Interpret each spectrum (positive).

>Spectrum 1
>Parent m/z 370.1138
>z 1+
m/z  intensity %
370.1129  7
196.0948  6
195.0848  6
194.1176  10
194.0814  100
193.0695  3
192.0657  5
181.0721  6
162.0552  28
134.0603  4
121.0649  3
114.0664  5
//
Best ion formula, uncertain: C16H20NO9+. Estimated probability 0.56. Retention 1.0 min.
Peak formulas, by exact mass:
- 162.0552 = C9H8NO2+
- 192.0657 = C10H10NO3+
- 194.0814 = C10H12NO3+
- 194.1176 = C11H16NO2+
- 370.1129 = C16H20NO9+ (precursor)

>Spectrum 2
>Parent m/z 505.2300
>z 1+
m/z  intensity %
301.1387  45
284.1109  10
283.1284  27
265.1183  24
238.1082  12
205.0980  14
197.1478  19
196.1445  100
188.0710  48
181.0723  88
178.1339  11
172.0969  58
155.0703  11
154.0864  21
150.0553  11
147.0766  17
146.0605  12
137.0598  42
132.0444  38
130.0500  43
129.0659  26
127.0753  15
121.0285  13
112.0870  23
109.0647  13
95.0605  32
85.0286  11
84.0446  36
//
C24H33N4O8+; most likely C24H32N4O8 as [M+H]+. No structure assigned. Estimated probability 0.88. Retention 1.1 min.
Peak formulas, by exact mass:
- 84.0446 = C4H6NO+
- 85.0286 = C4H5O2+
- 95.0605 = C5H7N2+
- 109.0647 = C7H9O+
- 112.0870 = C5H10N3+
- 121.0285 = C7H5O2+
- 127.0753 = C7H11O2+
- 129.0659 = C5H9N2O2+
- 130.0500 = C5H8NO3+
- 132.0444 = C8H6NO+
- 137.0598 = C8H9O2+
- 146.0605 = C9H8NO+
- 147.0766 = C5H11N2O3+
- 150.0553 = C8H8NO2+
- 154.0864 = C8H12NO2+
- 155.0703 = C8H11O3+
- 172.0969 = C8H14NO3+
- 178.1339 = C10H16N3+
- 181.0723 = C7H9N4O2+
- 188.0710 = C11H10NO2+
- 196.1445 = C10H18N3O+
- 205.0980 = C11H13N2O2+
- 238.1082 = C12H16NO4+
- 265.1183 = C13H17N2O4+
- 283.1284 = C13H19N2O5+
- 284.1109 = C11H16N4O5+•
- 301.1387 = C13H21N2O6+

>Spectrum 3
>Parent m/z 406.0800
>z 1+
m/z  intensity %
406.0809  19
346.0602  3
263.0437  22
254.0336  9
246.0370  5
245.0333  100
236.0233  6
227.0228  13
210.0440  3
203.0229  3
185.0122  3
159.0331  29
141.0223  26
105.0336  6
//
Probably not a sample metabolite as such: calcium adduct ion, CaC17H20NO8+. Estimated probability 0.58. Retention 1.2 min.

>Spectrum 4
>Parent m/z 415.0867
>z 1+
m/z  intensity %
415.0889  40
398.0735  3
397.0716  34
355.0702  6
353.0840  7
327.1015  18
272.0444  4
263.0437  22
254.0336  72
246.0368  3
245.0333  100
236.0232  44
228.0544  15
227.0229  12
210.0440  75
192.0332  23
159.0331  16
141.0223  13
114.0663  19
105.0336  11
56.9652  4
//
Best ion formula, uncertain: C16H16N4NaO8+. Another ion of the same compound would help confirm this. Estimated probability 0.53. Retention 1.2 min.
Peak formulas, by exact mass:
- 105.0336 = C7H5O+
- 114.0663 = C4H8N3O+
- 228.0544 = C13H7N3Na+
- 263.0437 = C13H8N2NaO3+
- 415.0889 = C16H16N4NaO8+ (precursor)

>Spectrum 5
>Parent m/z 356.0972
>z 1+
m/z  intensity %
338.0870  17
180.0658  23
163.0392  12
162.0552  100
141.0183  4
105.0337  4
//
C15H18NO9+; most likely C15H17NO9 as [M+H]+. No structure assigned. Likely class: Organooxygen compounds. Estimated probability 0.85. Retention 1.2 min.
Peak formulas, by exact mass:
- 162.0552 = C9H8NO2+
- 163.0392 = C9H7O3+
- 180.0658 = C9H10NO3+
- 338.0870 = C15H16NO8+ (loss of H2O)

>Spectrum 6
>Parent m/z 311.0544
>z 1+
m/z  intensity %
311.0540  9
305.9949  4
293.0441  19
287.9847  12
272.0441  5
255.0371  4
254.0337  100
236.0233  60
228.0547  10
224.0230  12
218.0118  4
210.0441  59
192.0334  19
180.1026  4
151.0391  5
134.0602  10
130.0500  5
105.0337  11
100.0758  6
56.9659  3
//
Likely metal adduct ion. Estimated probability 0.50. Retention 1.2 min.

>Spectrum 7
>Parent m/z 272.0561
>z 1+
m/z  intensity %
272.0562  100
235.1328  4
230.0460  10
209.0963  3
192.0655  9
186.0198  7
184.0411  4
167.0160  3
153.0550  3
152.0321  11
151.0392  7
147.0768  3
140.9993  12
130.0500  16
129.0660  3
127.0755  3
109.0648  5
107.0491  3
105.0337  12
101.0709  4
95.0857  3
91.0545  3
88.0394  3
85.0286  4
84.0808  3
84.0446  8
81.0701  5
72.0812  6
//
C9H15NNaO5S+; most likely C9H15NO5S as [M+Na]+. No structure assigned. Likely class: Carboxylic acids and derivatives. Another ion of the same compound would help confirm this. Estimated probability 0.90. Retention 1.3 min.
Peak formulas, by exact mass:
- 72.0812 = C4H10N+
- 81.0701 = C6H9+
- 84.0446 = C4H6NO+
- 84.0808 = C5H10N+
- 85.0286 = C4H5O2+
- 88.0394 = C3H6NO2+
- 91.0545 = C7H7+
- 95.0857 = C7H11+
- 105.0337 = C7H5O+
- 107.0491 = C7H7O+
- 109.0648 = C7H9O+
- 127.0755 = C7H11O2+
- 130.0500 = C5H8NO3+
- 151.0392 = C8H7O3+
- 152.0321 = C5H7NNaO3+
- 153.0550 = C8H9O3+
- 167.0160 = C8H7O2S+
- 184.0411 = C6H11NNaO2S+ (loss of C3H4O3)
- 186.0198 = C5H9NNaO3S+ (loss of C4H6O2)
- 230.0460 = C7H13NNaO4S+ (loss of C2H2O)
- 272.0562 = C9H15NNaO5S+ (precursor)

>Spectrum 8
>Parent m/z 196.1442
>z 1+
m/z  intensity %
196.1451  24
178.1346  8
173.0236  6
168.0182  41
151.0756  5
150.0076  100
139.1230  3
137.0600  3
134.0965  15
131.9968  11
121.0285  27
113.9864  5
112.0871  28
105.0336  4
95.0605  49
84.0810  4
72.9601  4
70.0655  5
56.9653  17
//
C10H18N3O+; most likely C10H17N3O as [M+H]+. No structure assigned. Much of the strong signal is not assigned to this ion. Retention 1.4 min.

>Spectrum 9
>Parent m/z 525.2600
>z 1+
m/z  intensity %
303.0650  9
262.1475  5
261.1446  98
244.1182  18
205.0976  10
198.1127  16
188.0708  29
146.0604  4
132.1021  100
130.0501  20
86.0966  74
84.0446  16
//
By mass alone: 130.0501 C5H8NO3+, 86.0966 C5H12N+, 84.0446 C4H6NO+. No formula scored well. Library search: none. Retention 1.4 min.

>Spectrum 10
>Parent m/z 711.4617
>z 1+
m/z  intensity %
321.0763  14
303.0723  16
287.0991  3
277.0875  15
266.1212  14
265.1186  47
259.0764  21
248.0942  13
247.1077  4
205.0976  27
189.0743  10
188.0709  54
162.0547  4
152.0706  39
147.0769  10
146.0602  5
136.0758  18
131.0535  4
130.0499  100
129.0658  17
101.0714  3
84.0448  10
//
By mass alone: 130.0499 C5H8NO3+, 129.0658 C5H9N2O2+, 84.0448 C4H6NO+. No formula scored well. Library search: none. Retention 1.5 min.

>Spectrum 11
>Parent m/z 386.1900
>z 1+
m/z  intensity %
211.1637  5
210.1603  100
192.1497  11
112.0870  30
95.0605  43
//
C17H28N3O7+; most likely C17H27N3O7 as [M+H]+. No structure assigned. Likely class: Organooxygen compounds. Estimated probability 0.80. Retention 1.6 min.
Peak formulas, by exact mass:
- 95.0605 = C5H7N2+
- 112.0870 = C5H10N3+
- 192.1497 = C11H18N3+
- 210.1603 = C11H20N3O+
Ranked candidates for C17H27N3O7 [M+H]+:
- 0.21 CCCCCC(=O)NCCc1cncn1C1OC(C(=O)O)C(O)C(O)C1O (in silico)
- 0.79 something else

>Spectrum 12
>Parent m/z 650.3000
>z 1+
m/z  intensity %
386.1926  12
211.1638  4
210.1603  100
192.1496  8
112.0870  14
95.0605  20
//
By mass alone: 112.0870 C5H10N3+, 95.0605 C5H7N2+. Candidate ion formulas, none certain: C25H44N7O13+ (score 0.09, explains 92%). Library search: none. Retention 1.6 min.

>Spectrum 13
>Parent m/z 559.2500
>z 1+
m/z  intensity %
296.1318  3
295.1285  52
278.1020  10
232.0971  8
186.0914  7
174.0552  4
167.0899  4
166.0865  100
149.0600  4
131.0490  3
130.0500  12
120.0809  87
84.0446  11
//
By mass alone: 130.0500 C5H8NO3+, 120.0809 C8H10N+, 84.0446 C4H6NO+. No formula scored well. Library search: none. Retention 1.6 min.

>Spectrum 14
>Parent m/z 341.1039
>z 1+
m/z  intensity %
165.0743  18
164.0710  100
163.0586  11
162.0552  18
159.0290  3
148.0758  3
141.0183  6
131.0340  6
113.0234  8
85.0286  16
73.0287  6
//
By mass alone: 113.0234 C5H5O3+, 85.0286 C4H5O2+, 73.0287 C3H5O2+. No formula scored well. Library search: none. Retention 1.8 min.

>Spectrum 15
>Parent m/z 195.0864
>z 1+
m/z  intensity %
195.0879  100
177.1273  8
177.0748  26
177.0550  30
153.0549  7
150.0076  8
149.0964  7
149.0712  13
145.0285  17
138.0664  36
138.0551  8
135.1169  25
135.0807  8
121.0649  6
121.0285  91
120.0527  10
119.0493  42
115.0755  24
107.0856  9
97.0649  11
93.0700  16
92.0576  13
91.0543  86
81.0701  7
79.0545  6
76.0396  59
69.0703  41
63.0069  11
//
Mass differences fit H2O to 177.0748. By mass alone: 76.0396 C2H6NO2+. No formula scored well. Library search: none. Retention 1.8 min.

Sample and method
Organism: Homo sapiens
MS platform: Q Exactive
Material: urine
Extract: methanol
Method: C18 positive ESI, Q Exactive
Clinical group: healthy
Data set: Amerindians UrbanizationGradient
MassIVE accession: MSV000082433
